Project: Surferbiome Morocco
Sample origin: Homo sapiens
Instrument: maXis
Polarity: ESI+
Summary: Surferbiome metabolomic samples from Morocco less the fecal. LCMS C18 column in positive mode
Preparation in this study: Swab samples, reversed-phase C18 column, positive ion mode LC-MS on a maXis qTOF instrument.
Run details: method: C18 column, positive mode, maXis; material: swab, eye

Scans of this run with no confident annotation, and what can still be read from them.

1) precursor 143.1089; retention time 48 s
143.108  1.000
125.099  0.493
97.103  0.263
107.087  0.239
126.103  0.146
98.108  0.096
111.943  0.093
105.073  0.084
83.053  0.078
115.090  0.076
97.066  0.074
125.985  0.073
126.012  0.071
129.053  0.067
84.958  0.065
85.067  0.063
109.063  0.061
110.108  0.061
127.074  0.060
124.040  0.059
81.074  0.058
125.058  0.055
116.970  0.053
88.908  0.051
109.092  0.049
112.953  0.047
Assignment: Best ion formula, uncertain: C8H15O2+.

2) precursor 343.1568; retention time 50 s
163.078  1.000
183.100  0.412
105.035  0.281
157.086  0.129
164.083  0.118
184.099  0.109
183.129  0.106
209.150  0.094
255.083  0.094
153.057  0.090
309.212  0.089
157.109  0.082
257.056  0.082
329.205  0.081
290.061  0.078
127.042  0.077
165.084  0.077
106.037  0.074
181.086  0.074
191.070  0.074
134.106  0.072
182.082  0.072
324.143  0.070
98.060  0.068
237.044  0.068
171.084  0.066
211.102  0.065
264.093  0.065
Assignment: [M+H]+ of C20H22O5; probably Di(propylene glycol) dibenzoate, CC(COCC(C)OC(=O)c1ccccc1)OC(=O)c1ccccc1 or a near isomer. Confidence 0.74.
Possible structures for C20H22O5 [M+H]+ (probability): Di(propylene glycol) dibenzoate, CC(COCC(C)OC(=O)c1ccccc1)OC(=O)c1ccccc1 0.43; 2-(2-benzoyloxypropoxy)propyl benzoate, CC(COC(=O)c1ccccc1)OCC(C)OC(=O)c1ccccc1 0.07; 3-(3-benzoyloxypropoxy)propyl benzoate, O=C(OCCCOCCCOC(=O)c1ccccc1)c1ccccc1 0.06; not listed 0.44
Peak formulas, by exact mass: 105.035 C7H5O+; 153.057 C8H9O3+ loss of C12H14O2; 157.086 C8H13O3+ loss of C12H10O2; 163.078 C10H11O2+ loss of C10H12O3; 181.086 C10H13O3+ loss of C10H10O2; 255.083 C19H11O+ loss of CH12O4

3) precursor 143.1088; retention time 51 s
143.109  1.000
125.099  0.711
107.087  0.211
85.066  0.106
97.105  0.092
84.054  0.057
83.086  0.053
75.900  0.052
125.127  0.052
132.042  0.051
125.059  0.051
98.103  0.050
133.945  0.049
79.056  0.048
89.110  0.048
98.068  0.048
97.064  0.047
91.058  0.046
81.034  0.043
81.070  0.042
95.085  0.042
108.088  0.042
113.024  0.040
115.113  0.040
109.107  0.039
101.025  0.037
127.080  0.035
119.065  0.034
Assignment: The ion is C8H15O2+. A better scan would help confirm this.

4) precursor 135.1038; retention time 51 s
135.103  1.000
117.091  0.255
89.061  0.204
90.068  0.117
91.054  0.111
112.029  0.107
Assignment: Tentatively 2-(2-Ethoxyethoxy)ethanol, CCOCCOCCO (C6H14O3, [M+H]+). A better scan would help confirm this. Confidence 0.54.
Possible structures for C6H14O3 [M+H]+ (probability): 2-(2-Ethoxyethoxy)ethanol, CCOCCOCCO 0.54; not listed 0.46
Peak formulas, by exact mass: 89.061 C4H9O2+ loss of C2H6O; 117.091 C6H13O2+ loss of H2O; 135.103 precursor

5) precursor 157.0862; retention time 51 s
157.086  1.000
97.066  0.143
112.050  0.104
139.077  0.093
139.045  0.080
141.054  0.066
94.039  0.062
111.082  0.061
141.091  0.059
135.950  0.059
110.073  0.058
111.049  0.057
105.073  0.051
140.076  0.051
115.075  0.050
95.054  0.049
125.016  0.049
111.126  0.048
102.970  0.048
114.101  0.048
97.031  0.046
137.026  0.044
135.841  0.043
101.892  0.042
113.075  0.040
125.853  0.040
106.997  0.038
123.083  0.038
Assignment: Best ion formula, uncertain: C8H13O3+.

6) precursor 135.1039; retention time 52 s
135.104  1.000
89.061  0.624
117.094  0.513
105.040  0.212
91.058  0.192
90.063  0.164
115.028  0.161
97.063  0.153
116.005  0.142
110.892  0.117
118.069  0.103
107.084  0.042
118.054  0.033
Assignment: Precursor loses H2O to 117.094, C2H6O to 89.061. Fragments with one fitting formula: 89.061 C4H9O2+. No formula scored well. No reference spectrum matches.

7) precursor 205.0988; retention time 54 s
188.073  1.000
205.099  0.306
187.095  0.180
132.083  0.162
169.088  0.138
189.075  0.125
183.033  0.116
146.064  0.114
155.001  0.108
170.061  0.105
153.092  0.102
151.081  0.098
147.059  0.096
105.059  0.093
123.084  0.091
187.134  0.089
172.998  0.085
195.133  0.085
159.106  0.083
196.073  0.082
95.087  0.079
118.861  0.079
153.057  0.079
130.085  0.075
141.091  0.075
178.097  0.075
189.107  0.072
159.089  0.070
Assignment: C11H13N2O2+; most likely C11H12N2O2 as [M+H]+. No structure assigned. Confidence 0.90.
Possible structures for C11H12N2O2 [M+H]+ (probability): Tryptophan, NC(Cc1c[nH]c2ccccc12)C(=O)O 0.18; not listed 0.82
Peak formulas, by exact mass: 95.087 C7H11+ loss of C4H2N2O2; 132.083 C9H10N+ loss of C2H3NO2; 170.061 C11H8NO+ loss of H2O + NH3; 188.073 C11H10NO2+ loss of NH3; 205.099 precursor

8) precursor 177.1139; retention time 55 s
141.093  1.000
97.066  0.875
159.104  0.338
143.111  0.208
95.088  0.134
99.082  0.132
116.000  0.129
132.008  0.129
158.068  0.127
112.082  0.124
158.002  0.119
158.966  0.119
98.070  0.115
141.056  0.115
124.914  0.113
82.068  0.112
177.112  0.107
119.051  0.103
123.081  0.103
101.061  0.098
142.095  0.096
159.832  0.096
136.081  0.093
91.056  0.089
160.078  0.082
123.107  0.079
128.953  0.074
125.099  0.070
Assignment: C8H17O4+; most likely C8H16O4 as [M+H]+. No structure assigned. Confidence 0.80.
Peak formulas, by exact mass: 91.056 C7H7+ loss of CH10O4; 95.088 C7H11+ loss of CH6O4; 97.066 C6H9O+ loss of C2H8O3; 99.082 C6H11O+ loss of C2H6O3; 101.061 C5H9O2+ loss of C3H8O2; 123.081 C8H11O+ loss of 3 H2O; 141.093 C8H13O2+ loss of 2 H2O; 159.104 C8H15O3+ loss of H2O; 177.112 precursor

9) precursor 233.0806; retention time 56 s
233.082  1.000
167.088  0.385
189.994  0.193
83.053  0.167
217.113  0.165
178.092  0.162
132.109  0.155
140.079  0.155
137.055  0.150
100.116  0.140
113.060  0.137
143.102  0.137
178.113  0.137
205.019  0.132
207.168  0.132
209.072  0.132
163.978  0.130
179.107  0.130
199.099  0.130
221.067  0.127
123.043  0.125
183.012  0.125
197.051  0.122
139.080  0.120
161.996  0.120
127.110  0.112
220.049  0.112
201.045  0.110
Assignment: Best ion formula, uncertain: C11H14NaO4+. A better scan would help confirm this. Some main peaks are unassigned, so the spectrum may be mixed.

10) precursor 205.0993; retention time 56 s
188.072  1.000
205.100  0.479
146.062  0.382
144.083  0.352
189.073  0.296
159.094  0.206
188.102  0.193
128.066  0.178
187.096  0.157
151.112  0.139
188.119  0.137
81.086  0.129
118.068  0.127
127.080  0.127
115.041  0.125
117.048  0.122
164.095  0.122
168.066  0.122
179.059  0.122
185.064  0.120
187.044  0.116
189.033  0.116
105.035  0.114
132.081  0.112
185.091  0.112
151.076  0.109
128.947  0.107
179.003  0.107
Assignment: The ion is C11H13N2O2+.

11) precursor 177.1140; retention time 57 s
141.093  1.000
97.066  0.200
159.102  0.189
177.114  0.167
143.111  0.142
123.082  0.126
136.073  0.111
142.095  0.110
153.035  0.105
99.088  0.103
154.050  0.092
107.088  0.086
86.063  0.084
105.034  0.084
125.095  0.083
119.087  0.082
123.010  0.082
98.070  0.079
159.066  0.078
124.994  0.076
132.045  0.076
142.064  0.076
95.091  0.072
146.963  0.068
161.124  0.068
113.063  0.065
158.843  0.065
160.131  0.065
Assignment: Best ion formula, uncertain: C8H17O4+. Confidence 0.58.
Peak formulas, by exact mass: 97.066 C6H9O+ loss of C2H8O3; 123.082 C8H11O+ loss of 3 H2O; 141.093 C8H13O2+ loss of 2 H2O; 159.102 C8H15O3+ loss of H2O; 177.114 precursor

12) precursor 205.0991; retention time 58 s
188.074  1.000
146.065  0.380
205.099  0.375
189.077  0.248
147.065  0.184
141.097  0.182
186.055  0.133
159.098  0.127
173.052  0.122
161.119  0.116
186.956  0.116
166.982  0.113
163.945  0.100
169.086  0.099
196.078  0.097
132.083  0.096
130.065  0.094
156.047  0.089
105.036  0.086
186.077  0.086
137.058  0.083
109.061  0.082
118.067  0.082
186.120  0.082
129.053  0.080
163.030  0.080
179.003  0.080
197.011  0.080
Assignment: C11H13N2O2+; most likely C11H12N2O2 as [M+H]+. No structure assigned.

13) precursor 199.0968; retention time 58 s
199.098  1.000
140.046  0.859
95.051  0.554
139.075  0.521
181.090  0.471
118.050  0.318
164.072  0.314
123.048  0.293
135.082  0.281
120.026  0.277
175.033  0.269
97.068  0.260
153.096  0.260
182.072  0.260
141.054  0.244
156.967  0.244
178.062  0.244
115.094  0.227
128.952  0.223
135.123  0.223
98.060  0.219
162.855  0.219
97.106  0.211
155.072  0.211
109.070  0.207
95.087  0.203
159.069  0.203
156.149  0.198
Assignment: Best ion formula, uncertain: C8H16NaO4+. This ion alone may not settle the call. Some main peaks are unassigned, so the spectrum may be mixed.

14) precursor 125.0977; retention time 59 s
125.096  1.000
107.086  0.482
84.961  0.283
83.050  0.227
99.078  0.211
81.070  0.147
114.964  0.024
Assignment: C8H13O+; most likely C8H12O as [M+H]+. No structure assigned. Confidence 0.85.
Possible structures for C8H12O [M+H]+ (probability): 3,6-dimethylcyclohex-3-en-1-one, CC1=CCC(C)C(=O)C1 0.11; 6-Methyl-3,5-heptadien-2-one, CC(=O)C=CC=C(C)C 0.11; 4,6-dimethylcyclohex-3-en-1-one, CC1=CCC(=O)C(C)C1 0.05; 3,5,5-trimethyl-2-cyclopenten-1-one, CC1=CC(=O)C(C)(C)C1 0.03; not listed 0.70
Peak formulas, by exact mass: 81.070 C6H9+ loss of C2H4O; 83.050 C5H7O+ loss of C3H6; 107.086 C8H11+ loss of H2O; 125.096 precursor

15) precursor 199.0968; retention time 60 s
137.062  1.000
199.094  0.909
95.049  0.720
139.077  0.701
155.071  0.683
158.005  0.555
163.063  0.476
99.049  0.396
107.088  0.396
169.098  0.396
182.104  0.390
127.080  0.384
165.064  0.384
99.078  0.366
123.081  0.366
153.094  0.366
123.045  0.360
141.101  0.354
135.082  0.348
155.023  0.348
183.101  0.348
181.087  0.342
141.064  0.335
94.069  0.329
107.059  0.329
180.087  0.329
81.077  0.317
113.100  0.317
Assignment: Precursor loses H2O to 181.087, C2H4O2 to 139.077, CH2O2 + H2O to 135.082. Tentative formulas, best first: C10H15O4+, score 0.80. The first would be C10H14O4 as [M+H]+. If C10H15O4+: fragment formulas: 181.087 C10H13O3+, 155.071 C8H11O3+, 153.094 C9H13O2+, 139.077 C8H11O2+, 137.062 C8H9O2+, 135.082 C9H11O+, 123.081 C8H11O+, 123.045 C7H7O2+, 107.088 C8H11+, 95.049 C6H7O+. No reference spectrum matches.

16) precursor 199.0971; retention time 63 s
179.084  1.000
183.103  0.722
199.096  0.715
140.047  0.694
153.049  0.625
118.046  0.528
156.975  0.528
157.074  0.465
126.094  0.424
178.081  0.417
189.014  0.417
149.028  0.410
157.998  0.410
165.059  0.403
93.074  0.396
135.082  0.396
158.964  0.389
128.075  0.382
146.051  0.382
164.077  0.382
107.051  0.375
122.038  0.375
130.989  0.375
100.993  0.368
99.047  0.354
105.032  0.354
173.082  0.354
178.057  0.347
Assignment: Best ion formula, uncertain: C10H15O4+. A better scan would help confirm this. Some main peaks are unassigned, so the spectrum may be mixed.

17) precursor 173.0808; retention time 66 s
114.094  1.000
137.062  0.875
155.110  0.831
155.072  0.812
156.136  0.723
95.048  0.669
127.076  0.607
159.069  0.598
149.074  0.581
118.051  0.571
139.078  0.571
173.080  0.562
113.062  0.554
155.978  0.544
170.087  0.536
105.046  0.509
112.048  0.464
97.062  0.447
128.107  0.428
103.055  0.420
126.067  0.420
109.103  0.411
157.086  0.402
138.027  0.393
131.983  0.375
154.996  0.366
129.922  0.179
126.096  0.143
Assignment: Best ion formula, uncertain: C8H13O4+. A better scan would help confirm this. Some main peaks are unassigned, so the spectrum may be mixed.

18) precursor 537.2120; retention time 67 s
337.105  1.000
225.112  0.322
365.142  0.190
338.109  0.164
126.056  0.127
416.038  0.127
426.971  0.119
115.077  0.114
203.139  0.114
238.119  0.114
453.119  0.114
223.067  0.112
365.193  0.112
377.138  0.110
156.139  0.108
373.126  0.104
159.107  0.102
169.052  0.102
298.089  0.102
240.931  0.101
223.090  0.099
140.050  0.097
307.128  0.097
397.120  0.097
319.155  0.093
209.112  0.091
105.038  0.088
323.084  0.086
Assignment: Tentative formulas, best first: C25H33N2O11+, score 0.21. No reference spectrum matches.

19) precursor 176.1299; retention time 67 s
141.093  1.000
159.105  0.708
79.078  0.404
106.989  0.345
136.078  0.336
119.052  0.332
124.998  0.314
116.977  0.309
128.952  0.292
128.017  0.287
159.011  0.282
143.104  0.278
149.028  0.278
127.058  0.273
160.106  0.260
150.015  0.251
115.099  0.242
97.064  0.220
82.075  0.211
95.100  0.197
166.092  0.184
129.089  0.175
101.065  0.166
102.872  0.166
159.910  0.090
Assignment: Best ion formula, uncertain: C8H18NO3+. Some main peaks are unassigned, so the spectrum may be mixed.
